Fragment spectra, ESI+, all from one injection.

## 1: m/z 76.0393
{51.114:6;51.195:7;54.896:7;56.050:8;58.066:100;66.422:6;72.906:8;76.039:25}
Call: Best ion formula, uncertain: C2H6NO2+. Some main peaks are unassigned, so the spectrum may be mixed. It comes off at 13.7 min. Collision energy 53.

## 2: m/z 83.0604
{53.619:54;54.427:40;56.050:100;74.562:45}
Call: The ion is C4H7N2+. This scan alone may not settle the call. Some main peaks are unassigned, so the spectrum may be mixed. It comes off at 13.7 min. Collision energy 53.

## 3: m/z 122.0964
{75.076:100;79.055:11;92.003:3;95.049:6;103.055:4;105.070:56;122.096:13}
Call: The ion is C8H12N+. The spectrum may be mixed. It comes off at 13.7 min. Collision energy 53.

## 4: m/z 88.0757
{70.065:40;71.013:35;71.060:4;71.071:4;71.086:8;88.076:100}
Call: The ion is C4H10NO+. This scan alone may not settle the call. It comes off at 13.7 min. Collision energy 53.

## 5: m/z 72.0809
{50.714:2;55.025:2;55.055:8 <C4H7+ (NH3 lost)>;56.050:5 <C3H6N+ (CH4 lost)>;57.058:14;63.994:2;67.610:2;70.065:7;72.081:100 <precursor>}
Call: The ion is C4H10N+. It comes off at 13.7 min. Collision energy 53.

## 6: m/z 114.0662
{72.045:1 <C3H6NO+ (CH2N2 lost)>;86.071:8 <C3H8N3+ (CO lost)>;104.082:2;114.066:100 <precursor>}
Call: Likely Creatinine, CN1CC(=O)NC1=N (C4H7N3O, [M+H]+). It comes off at 13.7 min. Collision energy 53.
Possible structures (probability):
  Creatinine, CN1CC(=O)NC1=N as [M+H]+ 71%
  Creatine, CN(CC(=O)O)C(=N)N as [M+H-H2O]+ 5%
  not listed 24%

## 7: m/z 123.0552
{53.039:4 <C4H5+ (C2H2N2O lost)>;78.034:6 <C5H4N+ (CH3NO lost)>;80.050:37 <C5H6N+ (HNCO lost)>;92.005:4;95.061:9 <C5H7N2+ (CO lost)>;96.044:18 <C5H6NO+ (HCN lost)>;106.073:10;123.055:100 <precursor>}
Call: Tentatively Nicotinamide, NC(=O)c1cccnc1 (C6H6N2O, [M+H]+). Likely class: Pyridines and derivatives. It comes off at 13.7 min. Collision energy 53.
Possible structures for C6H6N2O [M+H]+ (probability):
  Nicotinamide, NC(=O)c1cccnc1 63%
  not listed 37%

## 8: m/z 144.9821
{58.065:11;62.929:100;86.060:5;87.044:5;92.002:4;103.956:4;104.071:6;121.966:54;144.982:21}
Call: Reads as inorganic or metal-containing ion. It comes off at 13.7 min. Collision energy 53.

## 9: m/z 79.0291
{52.019:100 <C3H2N+ (HCN lost)>;52.824:6;54.002:6;58.081:6;59.931:6;70.477:6;72.138:5;79.029:15 <precursor>}
Call: Best ion formula, uncertain: C4H3N2+. It comes off at 13.7 min. Collision energy 53.

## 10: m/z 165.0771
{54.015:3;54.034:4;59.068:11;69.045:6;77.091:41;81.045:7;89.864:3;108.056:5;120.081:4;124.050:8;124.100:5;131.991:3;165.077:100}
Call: C7H9N4O+; most likely C7H8N4O as [M+H]+. No structure assigned. It comes off at 13.7 min. Collision energy 53.

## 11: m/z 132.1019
{69.070:8 <C5H9+ (CH5NO2 lost)>;86.097:100 <C5H12N+ (CH2O2 lost)>;90.055:22 <C3H8NO2+ (C3H6 lost)>;132.102:3 <precursor>}
Call: Tentatively Leucine, CC(C)CC(N)C(=O)O or a related isomer (C6H13NO2, [M+H]+). Likely class: Carboxylic acids and derivatives. It comes off at 13.8 min. Collision energy 53.
Possible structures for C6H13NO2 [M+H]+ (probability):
  Leucine, CC(C)CC(N)C(=O)O 55%
  Isoleucine, CCC(C)C(N)C(=O)O 6%
  not listed 39%

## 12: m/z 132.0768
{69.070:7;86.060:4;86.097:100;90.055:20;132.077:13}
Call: The ion is C4H10N3O2+. Some main peaks are unassigned, so the spectrum may be mixed. The spectrum may be mixed. It comes off at 13.8 min. Collision energy 53.

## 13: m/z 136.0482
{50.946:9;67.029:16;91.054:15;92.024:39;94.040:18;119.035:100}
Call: Low-mass fragments fit 94.040 C4H4N3+, 92.024 C4H2N3+, 67.029 C3H3N2+. The spectrum may be mixed. It comes off at 13.8 min. Collision energy 53.

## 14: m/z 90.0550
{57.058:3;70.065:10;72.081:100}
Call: The ion is C3H8NO2+. Possibly formed in the source. Some main peaks are unassigned, so the spectrum may be mixed. It comes off at 13.8 min. Collision energy 53.

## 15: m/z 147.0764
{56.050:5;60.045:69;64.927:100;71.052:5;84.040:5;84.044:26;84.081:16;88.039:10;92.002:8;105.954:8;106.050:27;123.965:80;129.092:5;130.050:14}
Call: The ion is C5H11N2O3+. Possibly formed in the source. It comes off at 13.8 min. Collision energy 53.

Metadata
MS platform: Thermo Q Exactive Orbitrap
Study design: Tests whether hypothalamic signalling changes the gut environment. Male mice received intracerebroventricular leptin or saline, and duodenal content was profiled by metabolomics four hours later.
Run type: pooled QC
Run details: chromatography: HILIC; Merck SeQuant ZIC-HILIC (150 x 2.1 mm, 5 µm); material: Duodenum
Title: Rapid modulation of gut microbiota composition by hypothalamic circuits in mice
